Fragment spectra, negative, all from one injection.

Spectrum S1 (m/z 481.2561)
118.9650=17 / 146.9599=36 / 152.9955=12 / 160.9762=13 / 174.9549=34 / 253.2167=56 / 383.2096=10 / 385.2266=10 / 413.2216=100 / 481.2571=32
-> Ion formula C22H42O9P-; adduct and structure open. Another ion of the same compound would help confirm this. The spectrum may be mixed. tR 11.3 min. CE 40.

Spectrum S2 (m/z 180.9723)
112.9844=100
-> Likely inorganic or metal-containing ion. tR 11.3 min. CE 40.

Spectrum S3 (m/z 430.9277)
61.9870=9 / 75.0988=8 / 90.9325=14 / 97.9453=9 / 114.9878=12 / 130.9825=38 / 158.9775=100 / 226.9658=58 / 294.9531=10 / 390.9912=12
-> Likely inorganic or metal-containing ion. tR 11.3 min. CE 40.

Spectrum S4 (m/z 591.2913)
78.9578=9 [O3P-] / 112.9844=4 / 152.9946=13 / 283.2639=3 / 295.2638=100 [C19H35O2-] / 296.2677=4 / 523.3033=60
-> Best ion formula, uncertain: C26H49NaO11P-. Another ion of the same compound would help confirm this. tR 11.3 min. CE 40.

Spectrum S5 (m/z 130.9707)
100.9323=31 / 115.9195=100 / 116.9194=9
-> Likely inorganic or metal-containing ion. The spectrum may be mixed. tR 11.3 min. CE 40.

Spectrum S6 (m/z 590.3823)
78.9578=13 [O3P-] / 112.9843=28 / 143.1066=19 [C8H15O2-] / 152.9944=14 [C3H6O5P-] / 248.9598=11 / 267.2328=48 [C17H31O2-] / 283.2640=10 [C18H35O2-] / 295.2639=100 [C19H35O2-] / 523.3033=56 / 590.3854=8 [C30H57NO8P- (precursor)]
-> Likely formula C30H58NO8P ([M-H]-, ion C30H57NO8P-). Class: Glycerophospholipids. The spectrum may be mixed. tR 11.3 min. CE 40.

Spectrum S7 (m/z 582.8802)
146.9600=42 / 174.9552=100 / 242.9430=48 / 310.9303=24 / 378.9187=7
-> Likely inorganic or metal-containing ion. tR 11.3 min. CE 40.

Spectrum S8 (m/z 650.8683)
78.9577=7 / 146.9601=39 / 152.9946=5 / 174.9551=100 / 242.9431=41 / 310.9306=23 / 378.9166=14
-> Likely inorganic or metal-containing ion. tR 11.3 min. CE 40.

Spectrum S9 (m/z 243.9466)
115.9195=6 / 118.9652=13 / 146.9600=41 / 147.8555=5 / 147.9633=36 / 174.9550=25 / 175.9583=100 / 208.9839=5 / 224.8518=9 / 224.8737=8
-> Likely inorganic or metal-containing ion. tR 11.4 min. CE 40.

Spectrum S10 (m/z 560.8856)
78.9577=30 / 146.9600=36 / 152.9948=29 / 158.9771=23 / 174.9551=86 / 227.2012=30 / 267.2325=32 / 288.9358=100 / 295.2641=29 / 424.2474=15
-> Likely inorganic or metal-containing ion. A better scan would help confirm this. tR 11.4 min. CE 40.

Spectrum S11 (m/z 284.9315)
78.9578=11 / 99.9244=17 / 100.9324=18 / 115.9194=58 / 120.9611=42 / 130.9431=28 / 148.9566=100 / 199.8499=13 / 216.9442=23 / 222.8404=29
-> Likely inorganic or metal-containing ion. The spectrum may be mixed. tR 11.4 min. CE 40.

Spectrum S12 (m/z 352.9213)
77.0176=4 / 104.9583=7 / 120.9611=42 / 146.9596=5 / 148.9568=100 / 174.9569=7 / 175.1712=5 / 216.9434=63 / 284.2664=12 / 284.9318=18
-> Likely inorganic or metal-containing ion. tR 11.4 min. CE 40.

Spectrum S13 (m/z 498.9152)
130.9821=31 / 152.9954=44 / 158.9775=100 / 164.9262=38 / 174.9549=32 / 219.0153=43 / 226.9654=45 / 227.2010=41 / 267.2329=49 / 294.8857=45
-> Likely inorganic or metal-containing ion. The spectrum may be mixed. tR 11.4 min. CE 40.

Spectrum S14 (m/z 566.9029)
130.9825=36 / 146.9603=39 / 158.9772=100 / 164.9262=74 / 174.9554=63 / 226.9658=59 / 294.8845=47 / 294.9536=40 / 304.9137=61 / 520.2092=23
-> Likely inorganic or metal-containing ion. tR 11.4 min. CE 40.

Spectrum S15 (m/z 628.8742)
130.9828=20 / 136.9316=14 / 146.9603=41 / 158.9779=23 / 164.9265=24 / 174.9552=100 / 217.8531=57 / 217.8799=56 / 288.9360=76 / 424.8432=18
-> Likely inorganic or metal-containing ion. tR 11.4 min. CE 40.

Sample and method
Source: Edwardsiella tarda
Acquired on: Agilent 6470A
Medium: M9 minimal medium
Material: Bacterial cells
Treatment: control (no arginine)
Time: 5 h
Strain: ATCC 15947
Run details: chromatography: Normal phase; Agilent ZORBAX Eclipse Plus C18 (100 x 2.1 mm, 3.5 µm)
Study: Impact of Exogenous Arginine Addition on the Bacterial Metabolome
